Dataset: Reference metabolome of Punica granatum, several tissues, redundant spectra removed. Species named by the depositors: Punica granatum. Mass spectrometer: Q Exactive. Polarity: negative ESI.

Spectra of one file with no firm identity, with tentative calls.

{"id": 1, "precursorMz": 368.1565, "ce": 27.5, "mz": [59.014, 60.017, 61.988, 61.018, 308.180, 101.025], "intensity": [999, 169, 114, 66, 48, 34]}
Small ions: 59.014 C2H3O2-. Candidate ion formulas, none certain: C14H26NO10- (61% of fragment height). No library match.

{"id": 2, "precursorMz": 369.1194, "ce": 27.5, "mz": [59.014, 147.045, 130.088, 261.004, 113.025, 161.025, 208.098, 71.014, 85.030, 89.025, 281.085, 101.025, 152.071, 161.061, 326.195, 122.061, 148.048, 61.988], "intensity": [999, 879, 425, 204, 95, 80, 67, 66, 58, 48, 48, 46, 45, 41, 41, 40, 40, 39], "ion": ["C2H3O2-", "C9H7O2-", "", "", "C5H5O3-", "C9H5O3-", "", "C3H3O2-", "C4H5O2-", "C3H5O3-", "", "C4H5O3-", "", "C10H9O2-", "", "", "", ""]}
Tentatively 1-O-trans-cinnamoyl-beta-D-glucopyranose, O=C(C=Cc1ccccc1)OC1OC(CO)C(O)C(O)C1O or a related isomer (C15H18O7, [M+CH3COO]-).
Possible structures for C15H18O7 [M+CH3COO]- (probability): 0.57 1-O-trans-cinnamoyl-beta-D-glucopyranose, O=C(C=Cc1ccccc1)OC1OC(CO)C(O)C(O)C1O | 0.12 2-O-Cinnamoyl-glucopyranose, O=C(C=Cc1ccccc1)OC1C(O)OC(CO)C(O)C1O | 0.05 t-Cinnamoyl glucose, O=C(C=Cc1ccccc1)OCC1OC(O)C(O)C(O)C1O | 0.26 not listed

{"id": 3, "precursorMz": 365.1469, "ce": 27.5, "mz": [59.014, 145.077, 188.083, 322.141, 214.099, 256.110, 71.014, 101.025, 161.046, 323.144, 85.030, 160.040, 305.162, 89.024, 113.024, 285.039, 201.113, 304.131], "intensity": [999, 580, 511, 350, 197, 167, 98, 88, 56, 55, 48, 46, 46, 45, 45, 45, 41, 35], "ion": ["C2H3O2-", "C9H9N2-", "C10H10N3O-", "C15H20N3O5- loss of HNCO", "C12H12N3O-", "C14H14N3O2-", "C3H3O2-", "C4H5O3-", "C6H9O5-", "", "C4H5O2-", "C9H6NO2-", "", "C3H5O3-", "C5H5O3-", "", "C10H17O4-", ""]}
Best ion formula, uncertain: C16H21N4O6-.

{"id": 4, "precursorMz": 363.1123, "ce": 27.5, "mz": [136.992, 74.991, 363.113, 59.014, 300.999, 128.030, 247.025, 71.014, 87.009, 140.072, 127.023, 56.980, 273.004, 191.035, 101.025, 219.030, 89.024, 302.003], "intensity": [999, 947, 477, 316, 164, 149, 134, 70, 66, 58, 57, 56, 56, 54, 49, 48, 44, 43], "ion": ["C3H5O4S-", "C2H3OS-", "C15H23O8S- precursor", "C2H3O2-", "", "", "", "C3H3O2-", "C3H3O3-", "", "C6H7OS-", "C2HS-", "", "C10H7O4-", "C4H5O3-", "", "C3H5O3-", ""]}
Best ion formula, uncertain: C15H23O8S-.

{"id": 5, "precursorMz": 361.0906, "ce": 27.5, "mz": [96.970, 78.959, 169.014, 125.024, 59.014, 123.009, 138.032, 271.046], "intensity": [999, 495, 184, 79, 67, 61, 39, 36], "ion": ["H2O4P-", "O3P-", "C7H5O5-", "C6H5O3-", "C2H3O2-", "", "", ""]}
Best ion formula, uncertain: C11H22O11P-.

{"id": 6, "precursorMz": 360.0940, "ce": 27.5, "mz": [138.020, 108.022, 59.014, 96.960, 139.023], "intensity": [999, 61, 55, 46, 33], "ion": ["C6H4NO3-", "", "C2H3O2-", "", ""]}
Tentatively p-Nitrophenyl-alpha-galactopyranoside, O=[N+]([O-])c1ccc(OC2OC(CO)C(O)C(O)C2O)cc1 or a related isomer (C12H15NO8, [M+CH3COO]-).
Possible structures for C12H15NO8 [M+CH3COO]- (probability): 0.52 p-Nitrophenyl-alpha-galactopyranoside, O=[N+]([O-])c1ccc(OC2OC(CO)C(O)C(O)C2O)cc1 | 0.24 O=[N+]([O-])c1ccccc1OC1OC(CO)C(O)C(O)C1O | 0.24 not listed

{"id": 7, "precursorMz": 361.0698, "ce": 27.5, "mz": [163.040, 119.050, 300.999, 96.960, 59.014, 161.082, 137.061, 71.014, 161.024, 145.030, 189.020, 164.044, 247.026, 136.991, 245.008, 89.025, 149.024, 113.024], "intensity": [999, 906, 194, 187, 169, 125, 104, 91, 86, 76, 70, 69, 69, 67, 66, 62, 61, 59], "ion": ["C9H7O3-", "C8H7O-", "", "", "C2H3O2-", "C7H13O4-", "C8H9O2-", "C3H3O2-", "C9H5O3-", "C9H5O2-", "", "", "C12H7O6-", "", "C6H10ClO8-", "C3H5O3-", "C8H5O3-", "C5H5O3-"]}
Tentatively O=C(O)C=Cc1ccccc1OC1OC(CO)C(O)C(O)C1O or a related isomer (C15H18O8, [M+Cl]-).
Possible structures for C15H18O8 [M+Cl]- (probability): 0.63 O=C(O)C=Cc1ccccc1OC1OC(CO)C(O)C(O)C1O | 0.08 O=C(O)C=Cc1ccc(OC2OC(CO)C(O)C(O)C2O)cc1 | 0.06 O=C(C=Cc1ccccc1O)OC1OC(CO)C(O)C(O)C1O | 0.03 Coumaroyl Hexoside, O=C(C=Cc1ccc(O)cc1)OC1OC(CO)C(O)C(O)C1O | 0.20 not listed

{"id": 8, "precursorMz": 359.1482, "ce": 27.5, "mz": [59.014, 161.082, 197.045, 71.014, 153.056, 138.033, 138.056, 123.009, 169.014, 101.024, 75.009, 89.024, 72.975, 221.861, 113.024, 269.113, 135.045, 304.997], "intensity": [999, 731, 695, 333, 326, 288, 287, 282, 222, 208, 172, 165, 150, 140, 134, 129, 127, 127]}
Small ions: 161.082 C7H13O4-, 153.056 C8H9O3-, 138.056 C7H8NO2-, 113.024 C5H5O3-, 101.024 C4H5O3-, 89.024 C3H5O3-, 75.009 C2H3O3-, 71.014 C3H3O2-, 59.014 C2H3O2-. Commonly read as 89.024 (lactate), though other structures fit. No confident formula. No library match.

{"id": 9, "precursorMz": 359.0987, "ce": 27.5, "mz": [359.099, 59.014, 197.046, 71.014, 239.057, 89.025, 101.024, 113.025, 211.061, 119.035, 182.023, 121.030, 85.030, 153.056, 299.078, 137.024, 181.014, 269.067], "intensity": [999, 834, 548, 391, 341, 308, 207, 142, 114, 111, 100, 94, 92, 92, 74, 59, 58, 49], "ion": ["C15H19O10- precursor", "C2H3O2-", "C9H9O5-", "C3H3O2-", "C11H11O6-", "C3H5O3-", "C4H5O3-", "C5H5O3-", "C10H11O5-", "C4H7O4-", "C8H6O5-•", "C7H5O2-", "C4H5O2-", "C8H9O3-", "C13H15O8- loss of C2H4O2", "C7H5O3-", "C8H5O5-", "C12H13O7- loss of C3H6O3"]}
Tentatively COc1cc(C(=O)OCC2OC(O)C(O)C(O)C2O)cc(OC)c1O or a related isomer (C15H20O10, [M-H]-). Class: Tannins.
Possible structures for C15H20O10 [M-H]- (probability): 0.64 COc1cc(C(=O)OCC2OC(O)C(O)C(O)C2O)cc(OC)c1O | 0.36 not listed

{"id": 10, "precursorMz": 359.0412, "ce": 27.5, "mz": [328.994, 313.971, 344.017, 359.041, 285.976, 329.998, 345.021, 314.974, 300.999, 59.014], "intensity": [999, 788, 774, 746, 242, 87, 80, 55, 42, 40], "ion": ["", "", "", "C17H11O9- precursor", "", "", "", "", "", "C2H3O2-"]}
Tentatively COc1cc2c(=O)oc3c(O)c(OC)c(OC)c4c(=O)oc(c1O)c2c34 or a related isomer (C17H12O9, [M-H]-).

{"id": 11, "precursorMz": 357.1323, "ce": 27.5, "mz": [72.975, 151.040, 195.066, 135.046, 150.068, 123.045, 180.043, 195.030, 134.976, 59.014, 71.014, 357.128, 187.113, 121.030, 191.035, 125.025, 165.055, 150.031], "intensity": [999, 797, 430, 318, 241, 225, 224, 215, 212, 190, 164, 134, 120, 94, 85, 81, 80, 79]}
Small ions: 150.031 C6H4N3O2-, 125.025 C6H5O3-, 123.045 C7H7O2-, 71.014 C3H3O2-, 59.014 C2H3O2-. No confident formula. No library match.

{"id": 12, "precursorMz": 357.0468, "ce": 27.5, "mz": [237.041, 99.009, 137.024, 125.025, 191.035, 193.051, 109.030, 281.030, 169.015, 195.066, 219.030, 177.020, 111.009, 71.014, 151.040, 78.959, 195.030, 152.072], "intensity": [999, 559, 515, 461, 313, 251, 211, 144, 140, 134, 108, 107, 87, 83, 80, 79, 79, 77], "ion": ["C11H9O6-", "C4H3O3-", "C7H5O3-", "C6H5O3-", "C10H7O4-", "C10H9O4-", "C6H5O2-", "C12H9O8- loss of C2H4O3", "C7H5O5-", "C10H11O4-", "C11H7O5-", "C9H5O4-", "C5H3O3-", "C3H3O2-", "C8H7O3-", "", "C9H7O5-", ""]}
Best ion formula, uncertain: C14H13O11-.

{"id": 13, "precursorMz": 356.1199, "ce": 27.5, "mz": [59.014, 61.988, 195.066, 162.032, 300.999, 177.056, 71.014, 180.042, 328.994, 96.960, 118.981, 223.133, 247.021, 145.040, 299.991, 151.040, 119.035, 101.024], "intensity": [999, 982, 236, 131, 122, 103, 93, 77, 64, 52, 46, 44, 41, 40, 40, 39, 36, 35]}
Candidate ion formulas, none certain: C12H22NO11- (62% of fragment height). Assuming C12H22NO11-: peaks explained: 195.066 C10H11O4-, 177.056 C10H9O3-, 71.014 C3H3O2-, 59.014 C2H3O2-. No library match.

{"id": 14, "precursorMz": 355.2857, "ce": 27.5, "mz": [355.286, 293.285, 337.275, 294.289, 338.278], "intensity": [999, 625, 178, 86, 21], "ion": ["C21H39O4- precursor", "C20H37O- loss of CH2O3", "C21H37O3- loss of H2O", "", ""]}
Tentatively Japanic acid, O=C(O)CCCCCCCCCCCCCCCCCCCC(=O)O or a related isomer (C21H40O4, [M-H]-). Class: Fatty Acyls.
Possible structures for C21H40O4 [M-H]- (probability): 0.39 Japanic acid, O=C(O)CCCCCCCCCCCCCCCCCCCC(=O)O | 0.61 not listed

{"id": 15, "precursorMz": 353.1818, "ce": 27.5, "mz": [59.014, 293.161, 161.046, 71.014, 101.025, 247.025, 96.960, 221.046], "intensity": [999, 103, 60, 59, 55, 44, 43, 42], "ion": ["C2H3O2-", "C13H25O7- loss of C2H4O2", "C6H9O5-", "C3H3O2-", "C4H5O3-", "", "", ""]}
Ion C15H29O9-, likely [M+CH3COO]- of C13H26O7; structure open.

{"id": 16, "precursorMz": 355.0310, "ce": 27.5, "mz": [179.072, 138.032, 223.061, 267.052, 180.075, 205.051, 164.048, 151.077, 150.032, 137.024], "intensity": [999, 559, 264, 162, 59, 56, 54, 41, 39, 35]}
Best ion formula, uncertain: C14H11O11-.

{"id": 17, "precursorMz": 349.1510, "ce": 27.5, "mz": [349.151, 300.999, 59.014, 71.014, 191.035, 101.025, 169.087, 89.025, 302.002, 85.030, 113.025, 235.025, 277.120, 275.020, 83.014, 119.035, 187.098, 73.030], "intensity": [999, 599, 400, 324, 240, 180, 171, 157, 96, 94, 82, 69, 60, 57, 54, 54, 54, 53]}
Precursor loses C6H12O6 to 169.087. Small ions: 169.087 C9H13O3-, 119.035 C4H7O4-, 113.025 C5H5O3-, 101.025 C4H5O3-, 89.025 C3H5O3-, 85.030 C4H5O2-, 83.014 C4H3O2-, 73.030 C3H5O2-, 71.014 C3H3O2-, 59.014 C2H3O2-. Commonly read as 89.025 (lactate), though other structures fit. No confident formula. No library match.

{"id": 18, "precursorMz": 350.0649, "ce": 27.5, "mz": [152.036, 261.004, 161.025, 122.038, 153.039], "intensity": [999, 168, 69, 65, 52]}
Candidate ion formulas, none certain: C12H17NO9P- (79% of fragment height). The first would be C12H18NO9P as [M-H]-. Assuming C12H17NO9P-: fragments: 161.025 C9H5O3-, 152.036 C7H6NO3-. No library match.

{"id": 19, "precursorMz": 348.2759, "ce": 27.5, "mz": [59.014, 149.024, 261.004, 61.989, 202.999, 257.185, 161.024, 187.075, 162.186], "intensity": [999, 56, 51, 50, 36, 35, 33, 33, 32], "ion": ["C2H3O2-", "", "", "", "", "", "", "", ""]}
Best ion formula, uncertain: C18H38NO5-.
Possible structures for C18H39NO5 [M-H]- (probability): 0.14 6-(dodecylamino)hexane-1,2,3,4,5-pentol, CCCCCCCCCCCCNCC(O)C(O)C(O)C(O)CO | 0.86 not listed

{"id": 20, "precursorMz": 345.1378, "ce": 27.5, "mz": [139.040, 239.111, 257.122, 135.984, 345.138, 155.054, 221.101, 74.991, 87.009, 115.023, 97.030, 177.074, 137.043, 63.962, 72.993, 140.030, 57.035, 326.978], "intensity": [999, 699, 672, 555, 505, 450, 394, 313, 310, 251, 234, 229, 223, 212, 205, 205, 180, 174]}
Candidate ion formulas, none certain: C16H25O6S- (93% of fragment height). The first would be C16H26O6S as [M-H]-. Assuming C16H25O6S-: peaks explained: 257.122 C13H21O3S-, 239.111 C13H19O2S-, 221.101 C13H17OS-, 177.074 C11H13S-, 155.054 C8H11OS-, 139.040 C7H7O3-, 137.043 C8H9S-, 115.023 C5H7OS-, 97.030 C5H5O2-, 87.009 C3H3O3-, 74.991 C2H3OS-, 72.993 C2HO3-, 57.035 C3H5O-. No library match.

{"id": 21, "precursorMz": 345.0830, "ce": 27.5, "mz": [182.022, 183.030, 345.083, 139.040, 165.019, 97.030, 137.025, 181.015, 141.019, 257.122, 153.020, 139.004, 111.009], "intensity": [999, 939, 659, 217, 103, 61, 56, 55, 40, 39, 36, 35, 31], "ion": ["C8H6O5-•", "C8H7O5-", "C14H17O10- precursor", "C7H7O3-", "C8H5O4-", "C5H5O2-", "C7H5O3-", "C8H5O5-", "C6H5O4-", "", "", "", ""]}
Tentatively CC(=O)c1c(O)cc(O)c(O)c1OC1OC(CO)C(O)C(O)C1O or a related isomer (C14H18O10, [M-H]-). Class: Organooxygen compounds.
Possible structures for C14H18O10 [M-H]- (probability): 0.14 CC(=O)c1c(O)cc(O)c(O)c1OC1OC(CO)C(O)C(O)C1O | 0.09 CC(=O)c1c(O)cc(O)c(OC2OC(CO)C(O)C(O)C2O)c1O | 0.04 CC(=O)c1c(OC2OC(CO)C(O)C(O)C2O)cc(O)c(O)c1O (in silico) | 0.73 not listed

{"id": 22, "precursorMz": 343.2645, "ce": 27.5, "mz": [343.264, 122.037, 135.045, 136.017, 124.017, 205.123, 149.061, 191.108, 219.139, 177.092, 70.879, 233.154, 121.030], "intensity": [999, 258, 107, 43, 19, 17, 16, 15, 13, 12, 11, 10, 8], "ion": ["C23H35O2- precursor", "C7H6O2-•", "C8H7O2-", "", "", "C13H17O2-", "C9H9O2-", "C12H15O2-", "C14H19O2-", "C11H13O2-", "", "", ""]}
Ion C23H35O2-, likely [M-H]- of C23H36O2; structure open. Class: Phenols.
Possible structures for C23H36O2 [M-H]- (probability): 0.30 3-[(10Z,13E)-heptadeca-10,13-dienyl]benzene-1,2-diol, CCCC=CCC=CCCCCCCCCCc1cccc(O)c1O | 0.14 4-[(10Z,13Z)-heptadeca-10,13-dienyl]benzene-1,2-diol, CCCC=CCC=CCCCCCCCCCc1ccc(O)c(O)c1 | 0.56 not listed

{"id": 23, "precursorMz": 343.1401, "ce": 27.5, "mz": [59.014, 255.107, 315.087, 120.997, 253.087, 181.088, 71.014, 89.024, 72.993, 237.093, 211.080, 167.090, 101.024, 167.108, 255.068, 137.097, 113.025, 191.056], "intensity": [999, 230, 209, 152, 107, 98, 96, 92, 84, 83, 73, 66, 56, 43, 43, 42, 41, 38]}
Small ions: 101.024 C4H5O3-, 89.024 C3H5O3-, 72.993 C2HO3-, 71.014 C3H3O2-, 59.014 C2H3O2-. Candidate ion formulas, none certain: C16H23O8- (55% of fragment height). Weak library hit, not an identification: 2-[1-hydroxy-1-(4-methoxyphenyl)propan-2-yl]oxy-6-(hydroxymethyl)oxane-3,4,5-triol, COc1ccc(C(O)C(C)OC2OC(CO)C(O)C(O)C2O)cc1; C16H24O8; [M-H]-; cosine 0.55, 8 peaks.

{"id": 24, "precursorMz": 343.1223, "ce": 27.5, "mz": [255.106, 343.125, 90.986, 130.010, 205.123, 59.014, 137.061, 193.069, 237.095, 181.038, 195.085, 171.049, 57.035, 139.077, 118.981, 191.057, 87.009, 161.097], "intensity": [999, 480, 293, 198, 192, 180, 149, 149, 142, 116, 111, 109, 106, 104, 101, 96, 81, 71], "ion": ["C13H19O3S- loss of C3H4O3", "C16H23O6S- precursor", "C2H3O2S-", "", "C13H17O2-", "C2H3O2-", "C8H9O2-", "C11H13OS-", "C13H17O2S-", "", "C11H15OS-", "C8H11O2S-", "C3H5O-", "C8H11O2-", "C3H3O3S-", "C7H11O6-", "C3H3O3-", "C11H13O-"]}
Best ion formula, uncertain: C16H23O6S-.

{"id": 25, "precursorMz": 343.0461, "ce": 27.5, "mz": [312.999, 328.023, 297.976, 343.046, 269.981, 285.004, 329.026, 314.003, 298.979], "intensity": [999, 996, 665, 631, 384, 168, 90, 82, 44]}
[M-H]- of C17H12O8; best candidate, uncertain: COc1cc2c(=O)oc3c(OC)c(O)cc4c(=O)oc(c1OC)c2c34. Class: Tannins.
Possible structures for C17H12O8 [M-H]- (probability): 0.60 COc1cc2c(=O)oc3c(OC)c(O)cc4c(=O)oc(c1OC)c2c34 | 0.06 COc1cc2oc(=O)c3c(OC)c(O)cc4oc(=O)c(c1OC)c2c43 | 0.05 COc1c(OC)c2oc(=O)c3cc(O)c(O)c4oc(=O)c(c1C)c2c43 | 0.03 COc1cc2c(=O)oc3c(OC)c(OC)cc4c(=O)oc(c1O)c2c34 | 0.26 not listed
